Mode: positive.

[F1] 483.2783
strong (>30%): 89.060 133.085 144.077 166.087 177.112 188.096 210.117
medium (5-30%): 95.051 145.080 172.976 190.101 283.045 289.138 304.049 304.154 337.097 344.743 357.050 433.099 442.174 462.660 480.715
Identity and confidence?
By mass alone: 144.077 C5H10N3O2+, 89.060 C4H9O2+. Often a marker: 89.060 (polyethylene glycol unit); isomers are possible. No formula scored well. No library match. Retention 3.3 min.

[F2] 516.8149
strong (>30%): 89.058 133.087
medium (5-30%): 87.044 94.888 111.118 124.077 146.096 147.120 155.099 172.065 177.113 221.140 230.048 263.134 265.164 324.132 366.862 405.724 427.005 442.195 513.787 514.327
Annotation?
By mass alone: 146.096 C10H12N+, 87.044 C4H7O2+. No formula scored well. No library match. Retention 3.4 min.

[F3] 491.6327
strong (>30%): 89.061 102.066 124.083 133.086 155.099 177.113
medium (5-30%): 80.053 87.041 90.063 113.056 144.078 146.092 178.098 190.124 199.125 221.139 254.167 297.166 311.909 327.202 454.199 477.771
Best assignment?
By mass alone: 146.092 C5H12N3O2+, 133.086 C6H13O3+, 102.066 C3H8N3O+. Often a marker: 133.086 (polyethylene glycol unit); isomers are possible. No formula scored well. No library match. Retention 3.7 min.

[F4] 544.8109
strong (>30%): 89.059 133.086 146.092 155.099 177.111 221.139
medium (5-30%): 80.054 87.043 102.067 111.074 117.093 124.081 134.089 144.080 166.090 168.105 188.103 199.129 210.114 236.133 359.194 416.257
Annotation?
By mass alone: 146.092 C5H12N3O2+, 133.086 C6H13O3+, 89.059 C4H9O2+. Often a marker: 133.086 (polyethylene glycol unit), 89.059 (polyethylene glycol unit); isomers are possible. No formula scored well. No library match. Retention 4.0 min.

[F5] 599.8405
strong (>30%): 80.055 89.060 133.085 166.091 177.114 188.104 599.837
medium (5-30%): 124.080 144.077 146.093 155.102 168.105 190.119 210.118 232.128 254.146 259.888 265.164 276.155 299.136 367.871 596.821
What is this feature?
By mass alone: 144.077 C5H10N3O2+, 133.085 C6H13O3+, 89.060 C4H9O2+. Often a marker: 133.085 (polyethylene glycol unit), 89.060 (polyethylene glycol unit); isomers are possible. No formula scored well. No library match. Retention 4.0 min.

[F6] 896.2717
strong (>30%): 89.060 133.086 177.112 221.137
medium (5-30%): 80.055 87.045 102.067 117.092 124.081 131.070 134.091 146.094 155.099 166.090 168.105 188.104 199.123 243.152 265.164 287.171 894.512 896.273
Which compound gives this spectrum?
By mass alone: 133.086 C6H13O3+, 131.070 C6H11O3+, 89.060 C4H9O2+. Often a marker: 133.086 (polyethylene glycol unit), 89.060 (polyethylene glycol unit); isomers are possible. No formula scored well. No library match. Retention 4.3 min.

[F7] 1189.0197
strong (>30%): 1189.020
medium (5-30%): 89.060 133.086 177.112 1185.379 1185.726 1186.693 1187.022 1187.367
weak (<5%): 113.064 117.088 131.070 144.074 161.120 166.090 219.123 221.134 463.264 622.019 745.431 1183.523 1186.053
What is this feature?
By mass alone: 133.086 C6H13O3+, 131.070 C6H11O3+, 89.060 C4H9O2+. Often a marker: 133.086 (polyethylene glycol unit), 89.060 (polyethylene glycol unit); isomers are possible. No formula scored well. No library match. Retention 4.3 min.

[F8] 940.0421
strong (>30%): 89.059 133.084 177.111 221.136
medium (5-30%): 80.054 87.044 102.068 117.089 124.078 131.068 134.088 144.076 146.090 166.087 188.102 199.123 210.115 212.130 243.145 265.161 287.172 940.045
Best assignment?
By mass alone: 144.076 C5H10N3O2+, 89.059 C4H9O2+, 87.044 C4H7O2+. Often a marker: 89.059 (polyethylene glycol unit); isomers are possible. No formula scored well. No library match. Retention 4.3 min.

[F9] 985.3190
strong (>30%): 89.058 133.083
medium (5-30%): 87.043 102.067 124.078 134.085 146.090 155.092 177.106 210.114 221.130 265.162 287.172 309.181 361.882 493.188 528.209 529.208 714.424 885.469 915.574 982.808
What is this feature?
By mass alone: 155.092 C6H11N4O+. No formula scored well. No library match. Retention 4.4 min.

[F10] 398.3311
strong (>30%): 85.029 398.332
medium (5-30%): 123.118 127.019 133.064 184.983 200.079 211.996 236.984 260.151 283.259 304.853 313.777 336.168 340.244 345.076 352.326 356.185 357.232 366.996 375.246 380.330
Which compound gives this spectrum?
Mass differences fit CH2O2 to 352.326. No formula scored well. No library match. Retention 6.4 min.

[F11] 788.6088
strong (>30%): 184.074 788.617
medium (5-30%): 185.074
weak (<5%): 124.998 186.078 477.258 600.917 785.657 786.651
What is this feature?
Best ion formula, uncertain: C44H85NO8P+. Class: Glycerophospholipids. What was isolated is the M+2 isotope of that ion. Retention 7.0 min.

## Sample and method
Organism or sample type: Homo sapiens
Instrument: impact
Run details: extract: ethanol-water (9:1); clinical group: healthy; material: feces; method: C18 reverse phase, ESI positive, Maxis Impact HD; time: day 18
Study: Malawi Legume Study
